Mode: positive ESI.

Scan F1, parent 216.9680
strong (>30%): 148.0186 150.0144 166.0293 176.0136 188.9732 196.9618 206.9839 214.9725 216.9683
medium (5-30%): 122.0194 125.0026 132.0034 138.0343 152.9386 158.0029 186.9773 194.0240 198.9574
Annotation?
Likely inorganic or metal-containing ion. A better scan would help confirm this. Confidence 0.78. It comes off at 8.2 min.

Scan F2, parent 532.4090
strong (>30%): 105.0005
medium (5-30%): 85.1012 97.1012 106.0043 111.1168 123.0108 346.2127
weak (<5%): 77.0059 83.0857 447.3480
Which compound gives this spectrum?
No annotation. It comes off at 6.4 min.

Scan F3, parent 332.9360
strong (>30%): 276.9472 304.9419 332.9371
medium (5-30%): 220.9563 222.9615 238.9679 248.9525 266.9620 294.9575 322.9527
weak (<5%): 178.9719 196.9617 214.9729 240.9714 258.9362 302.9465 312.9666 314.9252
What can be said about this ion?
Likely salt cluster ion: C6H9O8Na2K2+. Confidence 0.96. It comes off at 8.5 min.

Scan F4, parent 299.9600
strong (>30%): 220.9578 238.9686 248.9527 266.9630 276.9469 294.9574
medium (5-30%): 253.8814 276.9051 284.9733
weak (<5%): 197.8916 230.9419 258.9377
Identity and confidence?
Likely inorganic or metal-containing ion. Confidence 0.80. It comes off at 8.2 min.

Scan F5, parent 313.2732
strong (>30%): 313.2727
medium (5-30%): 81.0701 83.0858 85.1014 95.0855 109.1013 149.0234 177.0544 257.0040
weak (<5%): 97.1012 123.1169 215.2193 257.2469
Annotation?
Ion formula C19H37O3+; adduct and structure open. Confidence 1.00. It comes off at 5.4 min.
Annotated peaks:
313.2727 = precursor
257.2469 = C16H33O2+ (C3H4O lost)
123.1169 = C9H15+
109.1013 = C8H13+
97.1012 = C7H13+
95.0855 = C7H11+
85.1014 = C6H13+
83.0858 = C6H11+
81.0701 = C6H9+

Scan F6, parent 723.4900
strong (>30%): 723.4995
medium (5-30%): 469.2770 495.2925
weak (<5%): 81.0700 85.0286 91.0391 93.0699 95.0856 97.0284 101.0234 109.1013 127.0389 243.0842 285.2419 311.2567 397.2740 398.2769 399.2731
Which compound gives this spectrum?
No confident match or formula. It comes off at 6.5 min.

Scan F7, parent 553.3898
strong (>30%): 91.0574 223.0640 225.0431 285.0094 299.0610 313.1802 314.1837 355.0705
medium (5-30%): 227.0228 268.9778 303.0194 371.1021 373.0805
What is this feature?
Likely siloxane background ion. Confidence 0.95. It comes off at 6.4 min.

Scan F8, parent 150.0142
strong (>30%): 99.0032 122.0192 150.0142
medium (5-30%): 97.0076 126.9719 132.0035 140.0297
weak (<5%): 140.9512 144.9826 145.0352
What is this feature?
Neutral losses: H2O to 132.0035, CO to 122.0192. It comes off at 8.1 min.

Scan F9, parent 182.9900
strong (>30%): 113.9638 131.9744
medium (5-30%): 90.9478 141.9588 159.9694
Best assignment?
Likely inorganic or metal-containing ion. Confidence 0.80. It comes off at 8.8 min.

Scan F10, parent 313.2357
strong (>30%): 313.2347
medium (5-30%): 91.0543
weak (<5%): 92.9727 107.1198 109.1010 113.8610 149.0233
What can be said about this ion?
No confident match or formula. It comes off at 6.0 min.

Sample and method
Instrument: Q-Exactive
Sample: run type: blank
Title: Pseudonitzschia Metabolomes
Keywords: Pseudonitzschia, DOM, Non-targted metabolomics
